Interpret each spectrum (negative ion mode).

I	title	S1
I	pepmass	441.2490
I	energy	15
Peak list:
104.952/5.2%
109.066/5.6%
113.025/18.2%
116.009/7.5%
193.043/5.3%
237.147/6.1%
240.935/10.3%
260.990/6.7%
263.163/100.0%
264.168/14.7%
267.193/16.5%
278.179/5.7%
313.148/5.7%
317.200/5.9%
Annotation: Best ion formula, uncertain: C23H37O8-. Estimated probability 0.57. RT 438 s.
Fragment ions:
- 109.066 C7H9O-
- 113.025 C5H5O3-
- 263.163 C16H23O3-

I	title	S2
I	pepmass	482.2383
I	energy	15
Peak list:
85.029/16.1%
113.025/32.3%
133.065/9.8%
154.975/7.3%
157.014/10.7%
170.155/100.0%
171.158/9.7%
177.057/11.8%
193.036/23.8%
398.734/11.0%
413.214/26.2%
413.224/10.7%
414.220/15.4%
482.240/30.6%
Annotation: Best ion formula, uncertain: C24H36NO9-. Estimated probability 0.54. RT 441 s.
Fragment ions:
- 85.029 C4H5O2-
- 113.025 C5H5O3-
- 133.065 C9H9O-
- 157.014 C6H5O5-
- 170.155 C10H20NO-
- 177.057 C10H9O3-
- 193.036 C6H9O7-
- 482.240 C24H36NO9- (precursor)

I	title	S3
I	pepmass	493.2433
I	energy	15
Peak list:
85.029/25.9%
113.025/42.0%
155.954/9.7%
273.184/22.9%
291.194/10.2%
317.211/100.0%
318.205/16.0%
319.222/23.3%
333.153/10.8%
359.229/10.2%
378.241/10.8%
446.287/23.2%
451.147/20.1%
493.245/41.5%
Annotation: Best ion formula, uncertain: C26H37O9-. Estimated probability 0.57. RT 441 s.
Fragment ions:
- 85.029 C4H5O2-
- 113.025 C5H5O3-
- 273.184 C18H25O2-
- 317.211 C20H29O3-
- 333.153 C15H25O8-
- 493.245 C26H37O9- (precursor)

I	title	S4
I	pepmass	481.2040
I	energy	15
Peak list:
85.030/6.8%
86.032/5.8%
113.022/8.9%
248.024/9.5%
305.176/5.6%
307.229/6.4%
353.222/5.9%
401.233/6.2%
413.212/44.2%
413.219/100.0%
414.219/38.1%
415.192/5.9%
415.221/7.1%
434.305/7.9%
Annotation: No annotation. RT 451 s.

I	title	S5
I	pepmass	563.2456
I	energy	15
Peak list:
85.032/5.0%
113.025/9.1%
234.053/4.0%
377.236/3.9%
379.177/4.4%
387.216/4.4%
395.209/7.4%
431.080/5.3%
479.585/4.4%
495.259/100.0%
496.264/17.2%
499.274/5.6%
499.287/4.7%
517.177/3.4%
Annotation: Formula candidates: C31H36FN4O3S- (score 0.17, explains 84%). RT 453 s.

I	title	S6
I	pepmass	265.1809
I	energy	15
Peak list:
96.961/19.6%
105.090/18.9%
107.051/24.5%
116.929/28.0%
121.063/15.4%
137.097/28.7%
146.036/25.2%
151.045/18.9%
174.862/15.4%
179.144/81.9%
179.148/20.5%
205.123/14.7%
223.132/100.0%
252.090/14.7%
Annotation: Best ion formula, uncertain: C16H25O3-. RT 462 s.

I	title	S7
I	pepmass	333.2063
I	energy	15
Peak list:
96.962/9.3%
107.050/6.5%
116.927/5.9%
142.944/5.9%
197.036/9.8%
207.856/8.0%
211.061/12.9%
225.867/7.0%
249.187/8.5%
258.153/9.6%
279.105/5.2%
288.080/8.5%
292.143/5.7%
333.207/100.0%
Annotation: Best ion formula, uncertain: C20H29O4-. RT 469 s.

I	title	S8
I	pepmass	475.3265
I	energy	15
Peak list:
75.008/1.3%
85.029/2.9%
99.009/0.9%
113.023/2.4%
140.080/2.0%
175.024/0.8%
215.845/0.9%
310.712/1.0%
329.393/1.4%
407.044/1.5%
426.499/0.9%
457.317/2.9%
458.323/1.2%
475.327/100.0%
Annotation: Best ion formula, uncertain: C25H47O8-. RT 480 s.

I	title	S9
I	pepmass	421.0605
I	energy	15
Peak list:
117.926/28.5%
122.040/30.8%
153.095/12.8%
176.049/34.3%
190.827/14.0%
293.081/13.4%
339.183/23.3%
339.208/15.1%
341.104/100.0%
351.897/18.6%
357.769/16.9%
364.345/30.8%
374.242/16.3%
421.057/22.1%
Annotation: Formula candidates: C19H17O9S- (score 0.09, explains 29%). Mass differences fit SO3 to 341.104. RT 525 s.

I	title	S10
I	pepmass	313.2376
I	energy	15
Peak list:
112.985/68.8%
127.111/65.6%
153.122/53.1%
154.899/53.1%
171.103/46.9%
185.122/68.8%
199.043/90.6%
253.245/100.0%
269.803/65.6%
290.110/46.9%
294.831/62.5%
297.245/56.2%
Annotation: Best ion formula, uncertain: C18H33O4-. This ion alone may not settle the call. Much of the strong signal is not assigned to this ion. The spectrum may be mixed. RT 527 s.

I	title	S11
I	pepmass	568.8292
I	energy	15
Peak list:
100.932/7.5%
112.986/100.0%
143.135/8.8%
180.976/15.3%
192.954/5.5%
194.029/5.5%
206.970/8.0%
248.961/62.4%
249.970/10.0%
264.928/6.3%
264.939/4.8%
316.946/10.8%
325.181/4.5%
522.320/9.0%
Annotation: Likely inorganic or metal-containing ion. Estimated probability 0.80. RT 789 s.

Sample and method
Acquired on: Waters SYNAPT G2-S
